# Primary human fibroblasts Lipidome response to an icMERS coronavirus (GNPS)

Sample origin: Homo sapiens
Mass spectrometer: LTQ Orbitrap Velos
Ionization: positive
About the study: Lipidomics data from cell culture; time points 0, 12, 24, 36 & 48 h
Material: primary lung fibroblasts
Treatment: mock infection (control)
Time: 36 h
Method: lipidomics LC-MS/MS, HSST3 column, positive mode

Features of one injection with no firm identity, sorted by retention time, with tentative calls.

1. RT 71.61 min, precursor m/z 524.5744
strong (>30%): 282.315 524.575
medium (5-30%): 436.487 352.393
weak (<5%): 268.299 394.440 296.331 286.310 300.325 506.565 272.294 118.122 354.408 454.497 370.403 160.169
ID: Ion C35H74NO+, likely [M]+ of C35H74NO; structure open. Class: Organonitrogen compounds.
Peak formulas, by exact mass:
  524.575 = precursor
  436.487 = C30H62N+ loss of C5H12O
  394.440 = C27H56N+
  352.393 = C24H50N+
  282.315 = C19H40N+
  268.299 = C18H38N+

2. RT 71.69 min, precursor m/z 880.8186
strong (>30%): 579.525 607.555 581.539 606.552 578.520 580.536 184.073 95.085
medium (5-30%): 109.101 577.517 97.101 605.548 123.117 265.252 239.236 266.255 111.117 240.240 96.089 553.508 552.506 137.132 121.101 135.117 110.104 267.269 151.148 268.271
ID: Small ions: 151.148 C11H19+, 137.132 C10H17+, 135.117 C10H15+, 123.117 C9H15+, 121.101 C9H13+, 111.117 C8H15+, 109.101 C8H13+, 97.101 C7H13+, 95.085 C7H11+.

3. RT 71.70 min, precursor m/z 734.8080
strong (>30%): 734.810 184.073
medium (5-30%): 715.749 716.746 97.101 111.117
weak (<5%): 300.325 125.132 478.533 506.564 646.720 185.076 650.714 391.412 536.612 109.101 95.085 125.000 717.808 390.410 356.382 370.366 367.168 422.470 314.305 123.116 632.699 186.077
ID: Small ions: 111.117 C8H15+, 97.101 C7H13+.

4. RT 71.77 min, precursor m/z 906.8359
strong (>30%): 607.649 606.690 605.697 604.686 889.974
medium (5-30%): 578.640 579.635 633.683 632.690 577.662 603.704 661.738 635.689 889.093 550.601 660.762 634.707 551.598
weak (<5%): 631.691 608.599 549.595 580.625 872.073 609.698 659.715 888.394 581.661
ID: Tentative composition C57H110NO6+. The selected precursor is its M+2 isotope peak.

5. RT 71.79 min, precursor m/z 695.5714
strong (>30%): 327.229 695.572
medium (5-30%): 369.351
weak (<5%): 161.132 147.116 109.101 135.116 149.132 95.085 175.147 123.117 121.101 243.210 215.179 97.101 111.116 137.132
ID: Likely the lipid CE 20:4 (C47H76O2, [M+Na]+).
Peak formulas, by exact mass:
  695.572 = precursor
  327.229 = C20H32NaO2+
  161.132 = C12H17+
  147.116 = C11H15+

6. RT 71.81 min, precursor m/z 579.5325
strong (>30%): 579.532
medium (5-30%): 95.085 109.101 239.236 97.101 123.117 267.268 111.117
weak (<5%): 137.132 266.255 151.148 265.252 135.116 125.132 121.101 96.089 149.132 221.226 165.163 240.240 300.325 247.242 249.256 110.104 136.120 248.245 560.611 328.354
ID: Tentative composition C37H71O4+.
Peak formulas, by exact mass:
  579.532 = precursor
  267.268 = C18H35O+
  265.252 = C18H33O+
  249.256 = C18H33+
  247.242 = C18H31+
  239.236 = C16H31O+
  221.226 = C16H29+
  165.163 = C12H21+
  151.148 = C11H19+
  149.132 = C11H17+
  137.132 = C10H17+
  135.116 = C10H15+
  125.132 = C9H17+
  123.117 = C9H15+
  121.101 = C9H13+
  111.117 = C8H15+
  109.101 = C8H13+
  97.101 = C7H13+
  95.085 = C7H11+

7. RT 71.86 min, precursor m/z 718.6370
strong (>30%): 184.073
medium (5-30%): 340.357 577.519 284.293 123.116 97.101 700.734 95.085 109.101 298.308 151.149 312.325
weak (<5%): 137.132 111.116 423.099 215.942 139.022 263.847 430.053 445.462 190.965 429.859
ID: Small ions: 151.149 C11H19+, 123.116 C9H15+, 109.101 C8H13+, 97.101 C7H13+, 95.085 C7H11+.

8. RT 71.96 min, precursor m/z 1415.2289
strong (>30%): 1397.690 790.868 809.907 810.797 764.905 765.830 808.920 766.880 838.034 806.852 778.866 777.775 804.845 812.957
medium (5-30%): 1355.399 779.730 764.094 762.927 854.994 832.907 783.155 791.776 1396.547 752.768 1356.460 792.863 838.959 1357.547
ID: Tentative composition C98H160NO4+. Another ion of the same compound would help confirm this. Some main peaks are unassigned, so the spectrum may be mixed.

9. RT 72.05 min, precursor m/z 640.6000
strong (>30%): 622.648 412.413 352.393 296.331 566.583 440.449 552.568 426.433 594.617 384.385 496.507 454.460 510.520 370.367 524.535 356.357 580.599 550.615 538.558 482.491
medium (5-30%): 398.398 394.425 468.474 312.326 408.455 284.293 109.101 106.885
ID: Tentative composition C43H78NO2+. This scan alone may not settle the call.
Peak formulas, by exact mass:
  552.568 = C36H74NO2+ loss of C7H4
  538.558 = C35H72NO2+
  510.520 = C33H68NO2+
  496.507 = C32H66NO2+
  482.491 = C31H64NO2+
  468.474 = C30H62NO2+
  454.460 = C29H60NO2+
  412.413 = C26H54NO2+
  408.455 = C28H58N+
  398.398 = C25H52NO2+
  384.385 = C24H50NO2+
  370.367 = C23H48NO2+
  352.393 = C24H50N+
  312.326 = C20H42NO+
  296.331 = C20H42N+
  284.293 = C18H38NO+
  109.101 = C8H13+

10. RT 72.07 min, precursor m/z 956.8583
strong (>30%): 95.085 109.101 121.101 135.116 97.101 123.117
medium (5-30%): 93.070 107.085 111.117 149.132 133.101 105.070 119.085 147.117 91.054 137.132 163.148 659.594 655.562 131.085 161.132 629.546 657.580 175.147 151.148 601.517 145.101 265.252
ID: Ion C61H114NO6+, likely [M+NH4]+ of C61H110O6; structure open.
Peak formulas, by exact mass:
  659.594 = C43H79O4+
  657.580 = C43H77O4+
  655.562 = C43H75O4+
  629.546 = C41H73O4+
  601.517 = C39H69O4+
  265.252 = C18H33O+
  175.147 = C13H19+
  163.148 = C12H19+
  161.132 = C12H17+
  151.148 = C11H19+
  149.132 = C11H17+
  147.117 = C11H15+
  145.101 = C11H13+
  137.132 = C10H17+
  135.116 = C10H15+
  133.101 = C10H13+
  131.085 = C10H11+
  123.117 = C9H15+
  121.101 = C9H13+
  119.085 = C9H11+
  111.117 = C8H15+
  109.101 = C8H13+
  107.085 = C8H11+
  105.070 = C8H9+
  97.101 = C7H13+
  95.085 = C7H11+
  93.070 = C7H9+
  91.054 = C7H7+

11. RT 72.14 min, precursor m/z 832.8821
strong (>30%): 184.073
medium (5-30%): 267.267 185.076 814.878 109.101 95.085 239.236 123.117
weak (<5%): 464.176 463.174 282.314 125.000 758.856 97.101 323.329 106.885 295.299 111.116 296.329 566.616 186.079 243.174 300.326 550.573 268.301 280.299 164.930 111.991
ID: Small ions: 123.117 C9H15+, 109.101 C8H13+, 95.085 C7H11+.

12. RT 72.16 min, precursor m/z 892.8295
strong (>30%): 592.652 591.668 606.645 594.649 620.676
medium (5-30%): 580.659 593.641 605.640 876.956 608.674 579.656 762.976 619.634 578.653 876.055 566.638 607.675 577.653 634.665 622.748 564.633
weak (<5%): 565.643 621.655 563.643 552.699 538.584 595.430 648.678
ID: Tentative composition C56H110NO6+. This scan alone may not settle the call.

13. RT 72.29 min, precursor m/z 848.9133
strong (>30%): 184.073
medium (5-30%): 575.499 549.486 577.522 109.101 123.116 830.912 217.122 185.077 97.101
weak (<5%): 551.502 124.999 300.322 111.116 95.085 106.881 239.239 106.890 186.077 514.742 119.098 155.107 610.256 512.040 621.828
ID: Small ions: 123.116 C9H15+, 109.101 C8H13+, 97.101 C7H13+.

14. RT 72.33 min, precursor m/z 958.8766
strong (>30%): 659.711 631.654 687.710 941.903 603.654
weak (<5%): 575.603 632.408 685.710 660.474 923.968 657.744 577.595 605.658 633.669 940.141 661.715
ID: Tentative composition C61H116NO6+.

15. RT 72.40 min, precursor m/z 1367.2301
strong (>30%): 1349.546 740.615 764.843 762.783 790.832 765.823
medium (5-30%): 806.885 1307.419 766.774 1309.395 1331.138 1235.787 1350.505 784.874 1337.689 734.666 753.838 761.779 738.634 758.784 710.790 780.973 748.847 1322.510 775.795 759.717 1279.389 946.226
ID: Tentative composition C94H160NO4+. Another ion of the same compound would help confirm this. Some main peaks are unassigned, so the spectrum may be mixed.

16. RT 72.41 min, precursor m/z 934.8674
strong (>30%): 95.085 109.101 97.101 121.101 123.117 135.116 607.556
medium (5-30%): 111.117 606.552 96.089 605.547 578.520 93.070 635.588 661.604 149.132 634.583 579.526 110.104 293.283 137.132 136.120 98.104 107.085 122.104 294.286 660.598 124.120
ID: Tentative composition C59H114NO6+. The selected precursor is its M+2 isotope peak.

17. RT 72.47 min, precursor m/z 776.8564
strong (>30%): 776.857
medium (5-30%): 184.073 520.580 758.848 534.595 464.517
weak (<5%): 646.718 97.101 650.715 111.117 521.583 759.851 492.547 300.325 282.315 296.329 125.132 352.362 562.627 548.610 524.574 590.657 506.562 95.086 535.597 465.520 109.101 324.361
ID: Precursor loses H2O to 758.848. Small ions: 125.132 C9H17+, 111.117 C8H15+, 109.101 C8H13+, 97.101 C7H13+, 95.086 C7H11+.

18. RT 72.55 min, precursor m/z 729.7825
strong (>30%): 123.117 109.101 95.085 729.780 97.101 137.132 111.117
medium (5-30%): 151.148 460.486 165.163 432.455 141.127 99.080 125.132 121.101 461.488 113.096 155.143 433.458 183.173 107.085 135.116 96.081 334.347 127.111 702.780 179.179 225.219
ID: Formula candidates: C51H101O+ 0.59. If right, neutral C51H100O, [M+H]+. Under C51H101O+: assigned ions: 225.219 C15H29O+, 183.173 C12H23O+, 179.179 C13H23+, 165.163 C12H21+, 155.143 C10H19O+, 151.148 C11H19+, 141.127 C9H17O+, 137.132 C10H17+, 135.116 C10H15+, 127.111 C8H15O+, 125.132 C9H17+, 123.117 C9H15+, 121.101 C9H13+, 113.096 C7H13O+, 111.117 C8H15+, 109.101 C8H13+, 107.085 C8H11+, 99.080 C6H11O+, 97.101 C7H13+, 95.085 C7H11+.

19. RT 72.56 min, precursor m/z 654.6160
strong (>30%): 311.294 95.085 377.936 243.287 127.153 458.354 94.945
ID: Tentatively the lipid CE 17:1 (C44H76O2, [M+NH4]+).
